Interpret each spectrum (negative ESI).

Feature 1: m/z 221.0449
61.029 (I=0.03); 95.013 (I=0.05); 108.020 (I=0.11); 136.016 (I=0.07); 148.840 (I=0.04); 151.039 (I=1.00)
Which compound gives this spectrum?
Ion C11H9O5-, likely [M-H]- of C11H10O5; structure open.

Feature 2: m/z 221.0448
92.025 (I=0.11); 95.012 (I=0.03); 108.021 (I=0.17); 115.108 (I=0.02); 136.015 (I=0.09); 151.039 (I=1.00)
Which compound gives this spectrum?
Ion C11H9O5-, likely [M-H]- of C11H10O5; structure open.

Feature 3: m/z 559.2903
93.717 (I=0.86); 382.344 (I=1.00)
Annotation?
Best ion formula, uncertain: C31H43O9-. This ion alone may not settle the call. Some main peaks are unassigned, so the spectrum may be mixed.

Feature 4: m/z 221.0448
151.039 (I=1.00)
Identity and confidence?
Composition C11H9O5-; not identified further. This scan alone may not settle the call.

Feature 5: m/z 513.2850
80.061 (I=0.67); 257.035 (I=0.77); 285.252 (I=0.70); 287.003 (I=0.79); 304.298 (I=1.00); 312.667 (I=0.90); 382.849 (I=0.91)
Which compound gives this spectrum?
Best ion formula, uncertain: C30H41O7-. This scan alone may not settle the call. Some main peaks are unassigned, so the spectrum may be mixed.

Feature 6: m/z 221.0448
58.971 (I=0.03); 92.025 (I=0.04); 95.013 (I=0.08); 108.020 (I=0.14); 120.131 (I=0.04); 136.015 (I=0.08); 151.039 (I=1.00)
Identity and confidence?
Ion C11H9O5-, likely [M-H]- of C11H10O5; structure open.

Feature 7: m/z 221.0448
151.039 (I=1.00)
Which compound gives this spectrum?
Best ion formula, uncertain: C11H9O5-.

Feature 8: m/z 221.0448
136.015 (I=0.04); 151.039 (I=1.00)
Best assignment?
Composition C11H9O5-; not identified further. This scan alone may not settle the call.

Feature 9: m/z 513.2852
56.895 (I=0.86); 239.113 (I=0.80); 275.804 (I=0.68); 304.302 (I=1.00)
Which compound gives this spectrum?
Best ion formula, uncertain: C30H41O7-. Some main peaks are unassigned, so the spectrum may be mixed.

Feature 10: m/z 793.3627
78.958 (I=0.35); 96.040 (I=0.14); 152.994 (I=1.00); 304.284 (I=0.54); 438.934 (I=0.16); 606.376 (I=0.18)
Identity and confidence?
Best ion formula, uncertain: C33H62O19P-. Some main peaks are unassigned, so the spectrum may be mixed.

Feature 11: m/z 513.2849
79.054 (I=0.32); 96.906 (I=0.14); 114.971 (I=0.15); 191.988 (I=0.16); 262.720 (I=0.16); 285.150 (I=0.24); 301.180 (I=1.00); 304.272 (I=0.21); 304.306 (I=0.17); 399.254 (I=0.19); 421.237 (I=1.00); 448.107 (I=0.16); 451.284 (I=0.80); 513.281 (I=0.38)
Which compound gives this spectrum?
Best ion formula, uncertain: C30H41O7-.

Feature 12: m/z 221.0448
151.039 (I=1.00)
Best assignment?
Best ion formula, uncertain: C11H9O5-.

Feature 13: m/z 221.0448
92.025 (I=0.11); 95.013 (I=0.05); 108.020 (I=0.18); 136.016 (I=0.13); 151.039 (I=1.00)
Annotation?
Ion C11H9O5-, likely [M-H]- of C11H10O5; structure open.

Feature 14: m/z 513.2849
79.054 (I=0.20); 85.064 (I=0.32); 97.065 (I=0.43); 111.044 (I=0.16); 121.064 (I=0.15); 121.101 (I=0.21); 129.054 (I=0.55); 173.060 (I=0.12) [C11H9O2-]; 173.096 (I=0.12); 257.117 (I=0.14); 271.134 (I=0.36) [C17H19O3-]; 271.170 (I=0.23) [C18H23O2-]; 283.170 (I=0.12) [C19H23O2-]; 285.149 (I=0.61) [C18H21O3-]; 286.157 (I=0.20) [C18H22O3-•]; 299.165 (I=0.70) [C19H23O3-]; 308.140 (I=0.23); 309.149 (I=1.00) [C20H21O3-]; 327.159 (I=0.16) [C20H23O4- (C10H18O3 lost)]; 335.165 (I=0.45) [C22H23O3- (C8H18O4 lost)]; 403.228 (I=0.15) [C27H31O3- (C3H10O4 lost)]; 421.239 (I=0.16) [C27H33O4- (C3H8O3 lost)]
What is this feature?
Best ion formula, uncertain: C30H41O7-. This scan alone may not settle the call.

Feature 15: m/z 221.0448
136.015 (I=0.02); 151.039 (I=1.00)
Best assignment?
Composition C11H9O5-; not identified further. This scan alone may not settle the call.

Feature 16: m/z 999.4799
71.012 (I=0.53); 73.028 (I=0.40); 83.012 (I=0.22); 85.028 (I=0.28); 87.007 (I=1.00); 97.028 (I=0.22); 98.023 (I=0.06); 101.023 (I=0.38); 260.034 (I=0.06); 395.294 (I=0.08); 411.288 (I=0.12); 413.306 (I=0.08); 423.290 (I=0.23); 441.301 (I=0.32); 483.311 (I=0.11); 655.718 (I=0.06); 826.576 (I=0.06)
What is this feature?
Best ion formula, uncertain: C49H75O21-.

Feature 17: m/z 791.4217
131.033 (I=0.17); 329.249 (I=0.15) [C22H33O2-]; 370.709 (I=0.02); 461.292 (I=0.03); 555.366 (I=0.08); 569.348 (I=0.02); 599.359 (I=0.26) [C35H51O8- (C7H12O6 lost)]; 683.413 (I=0.04); 701.427 (I=0.23) [C40H61O10- (C2H2O4 lost)]; 745.417 (I=1.00) [C41H61O12- (CH2O2 lost)]
What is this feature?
Best ion formula, uncertain: C42H63O14-.

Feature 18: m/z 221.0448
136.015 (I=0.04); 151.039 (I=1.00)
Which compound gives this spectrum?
Best ion formula, uncertain: C11H9O5-.

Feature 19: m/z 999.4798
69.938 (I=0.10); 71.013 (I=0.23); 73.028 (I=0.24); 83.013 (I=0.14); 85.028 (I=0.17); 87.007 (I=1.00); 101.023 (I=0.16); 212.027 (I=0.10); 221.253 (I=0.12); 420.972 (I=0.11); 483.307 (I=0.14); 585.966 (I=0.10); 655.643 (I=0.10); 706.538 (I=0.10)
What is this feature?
Best ion formula, uncertain: C49H75O21-.

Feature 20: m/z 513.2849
50.980 (I=0.18); 63.967 (I=0.16); 79.054 (I=0.32); 129.055 (I=0.29) [C6H9O3-]; 180.971 (I=0.22); 221.282 (I=0.36); 285.149 (I=0.37) [C18H21O3-]; 299.165 (I=0.66) [C19H23O3-]; 301.181 (I=1.00) [C19H25O3-]; 421.238 (I=0.62) [C27H33O4- (C3H8O3 lost)]
What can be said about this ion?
Best ion formula, uncertain: C30H41O7-.
